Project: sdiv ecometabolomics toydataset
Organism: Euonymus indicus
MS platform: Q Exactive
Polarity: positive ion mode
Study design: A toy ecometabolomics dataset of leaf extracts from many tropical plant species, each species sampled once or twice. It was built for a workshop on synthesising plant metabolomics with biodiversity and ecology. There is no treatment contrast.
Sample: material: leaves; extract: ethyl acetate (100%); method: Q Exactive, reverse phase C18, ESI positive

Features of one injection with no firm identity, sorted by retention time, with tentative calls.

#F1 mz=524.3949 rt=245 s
strong (>30%): 425.341 443.352 [C29H47O3+ (CH7NO3 lost)] 461.362 [C29H49O4+ (CH5NO2 lost)]
medium (5-30%): 95.086 [C7H11+] 107.086 [C8H11+] 109.102 [C8H13+] 121.101 [C9H13+] 133.101 [C10H13+] 135.117 [C10H15+] 149.132 [C11H17+] 167.143 [C11H19O+] 378.899 407.333 [C29H43O+ (CH11NO5 lost)] 489.361 [C30H49O5+ (H2O + NH3 lost)] 524.392 [C30H54NO6+ precursor]
weak (<5%): 93.071 119.086 [C9H11+] 123.117 [C9H15+] 149.096 157.101 159.117 161.132 171.117 [C13H15+] 173.133 177.164 179.106 187.148 189.164 [C14H21+] 191.180 [C14H23+] 209.189 249.184 267.211 303.232 378.856 443.413 507.369
Best ion formula, uncertain: C30H54NO6+.

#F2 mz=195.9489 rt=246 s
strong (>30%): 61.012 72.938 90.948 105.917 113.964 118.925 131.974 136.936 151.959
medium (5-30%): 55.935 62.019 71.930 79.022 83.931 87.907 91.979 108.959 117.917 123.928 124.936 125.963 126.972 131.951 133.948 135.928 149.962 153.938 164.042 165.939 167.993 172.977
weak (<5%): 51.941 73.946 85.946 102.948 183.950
Likely inorganic or metal-containing ion.

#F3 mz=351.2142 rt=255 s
strong (>30%): 195.099 [C9H16NaO3+ (C9H16O2 lost)] 351.215 [C18H32NaO5+ precursor]
medium (5-30%): 81.071 [C6H9+] 95.086 [C7H11+] 137.094 [C7H14NaO+] 166.097 179.105 [C9H16NaO2+ (C9H16O3 lost)] 251.126 [C12H20NaO4+ (C6H12O lost)]
weak (<5%): 50.050 67.055 82.003 99.045 107.011 [C4H4NaO2+] 109.935 197.118 [C11H17O3+ (C7H15NaO2 lost)]
Ion C18H32NaO5+, likely [M+Na]+ of C18H32O5; structure open.
